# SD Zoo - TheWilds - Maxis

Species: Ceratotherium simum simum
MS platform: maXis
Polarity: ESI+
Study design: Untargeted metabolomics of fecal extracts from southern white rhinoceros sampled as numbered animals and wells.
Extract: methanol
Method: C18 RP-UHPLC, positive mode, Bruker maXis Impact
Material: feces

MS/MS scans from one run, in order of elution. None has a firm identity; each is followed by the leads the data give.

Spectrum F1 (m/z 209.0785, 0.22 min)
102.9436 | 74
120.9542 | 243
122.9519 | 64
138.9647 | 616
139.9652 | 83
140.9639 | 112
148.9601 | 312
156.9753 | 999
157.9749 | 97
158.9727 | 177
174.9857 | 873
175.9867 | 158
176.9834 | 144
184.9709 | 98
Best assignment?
Likely inorganic or metal-containing ion. Estimated probability 0.80.

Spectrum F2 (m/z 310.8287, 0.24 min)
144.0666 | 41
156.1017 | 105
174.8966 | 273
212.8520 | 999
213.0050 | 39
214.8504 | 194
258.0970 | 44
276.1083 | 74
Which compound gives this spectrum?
Likely inorganic or metal-containing ion. Estimated probability 0.80.

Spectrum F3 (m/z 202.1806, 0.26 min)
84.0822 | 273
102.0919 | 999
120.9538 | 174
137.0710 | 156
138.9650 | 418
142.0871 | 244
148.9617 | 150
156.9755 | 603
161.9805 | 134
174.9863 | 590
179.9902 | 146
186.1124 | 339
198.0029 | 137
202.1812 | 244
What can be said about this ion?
[M+H]+ of C11H23NO2; best candidate, uncertain: 4-Hydroxy-1-(2-hydroxyethyl)-2,2,6,6-tetramethylpiperidine, CC1(C)CC(O)CC(C)(C)N1CCO. Much of the strong signal is not assigned to this ion.

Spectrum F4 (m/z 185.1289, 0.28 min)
98.0610 | 263 C5H8NO+ (C4H9NO lost)
108.0814 | 999 C7H10N+ (C2H7NO2 lost)
118.9213 | 218
123.0929 | 239 C7H11N2+ (C2H6O2 lost)
126.0923 | 683 C7H12NO+ (C2H5NO lost)
138.9649 | 484
140.1071 | 485 C8H14NO+ (CH3NO lost)
148.9617 | 208
155.1192 | 467 C8H15N2O+ (CH2O lost)
156.9759 | 658
167.1182 | 323 C9H15N2O+ (H2O lost)
174.9859 | 755
183.1126 | 361
185.1289 | 902 C9H17N2O2+ precursor
Best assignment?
Ion C9H17N2O2+, likely [M+H]+ of C9H16N2O2; structure open. Estimated probability 0.76.

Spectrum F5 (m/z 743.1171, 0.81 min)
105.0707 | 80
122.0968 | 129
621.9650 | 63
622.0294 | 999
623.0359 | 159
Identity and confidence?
Small ions: 122.0968 C8H12N+, 105.0707 C8H9+. Formula: undetermined. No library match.

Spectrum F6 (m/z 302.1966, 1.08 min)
81.0715 | 177 C6H9+
84.0834 | 92
95.0878 | 50
101.0252 | 42
102.0919 | 999 C5H12NO+
103.0957 | 52
123.1183 | 407 C9H15+
124.1229 | 48
128.1066 | 114 C7H14NO+
184.1676 | 68
191.1061 | 40 C12H15O2+
302.1951 | 221 C15H28NO5+ precursor
What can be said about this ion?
[M+H]+ of C15H27NO5; best candidate, uncertain: CC1(C)CC(OC(=O)CCC(=O)O)CC(C)(C)N1CCO. Estimated probability 0.65.
Possible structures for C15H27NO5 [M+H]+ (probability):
- CC1(C)CC(OC(=O)CCC(=O)O)CC(C)(C)N1CCO, p=65%
- CC1(C)CC(O)CC(C)(C)N1CCOC(=O)CCC(=O)O, p=5%
- CCON1C(C)(C)CC(OC(=O)CCC(=O)O)CC1(C)C, p=4%
- CC(O)N1C(C)(C)CC(OC(=O)CCC(=O)O)CC1(C)C, p=3%
- not listed, p=23%

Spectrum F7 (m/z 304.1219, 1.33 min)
101.0626 | 135
123.1179 | 85 C9H15+
180.1040 | 139 C10H14NO2+
186.0574 | 90 C11H8NO2+
194.1174 | 99 C11H16NO2+
197.0506 | 64
204.0694 | 79 C8H14NO3S+
220.0789 | 89 C12H14NOS+ (CH8O4 lost)
222.1122 | 175 C12H16NO3+ (CH6O2S lost)
256.1010 | 92 C12H18NO3S+ (CH4O2 lost)
258.1175 | 79 C12H20NO3S+ (CH2O2 lost)
286.1100 | 274 C13H20NO4S+ (H2O lost)
287.1132 | 75
304.1217 | 999 C13H22NO5S+ precursor
Which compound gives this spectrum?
Ion formula probably C13H22NO5S+. Estimated probability 0.65.

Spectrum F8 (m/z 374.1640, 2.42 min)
133.0652 | 47 C9H9O+
151.0759 | 99 C9H11O2+
154.0885 | 27
163.0591 | 29 C10H11S+
169.0862 | 64 C9H13O3+
175.0578 | 80 C11H11S+
193.0683 | 79 C11H13OS+
206.0840 | 83
328.1592 | 87 C16H26NO4S+ (CH2O2 lost)
338.1413 | 53 C17H24NO4S+ (2 H2O lost)
356.1532 | 461 C17H26NO5S+ (H2O lost)
357.1573 | 70
358.1514 | 25
374.1638 | 999 C17H28NO6S+ precursor
Annotation?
Ion C17H28NO6S+, likely [M+H]+ of C17H27NO6S; structure open. Estimated probability 0.72.
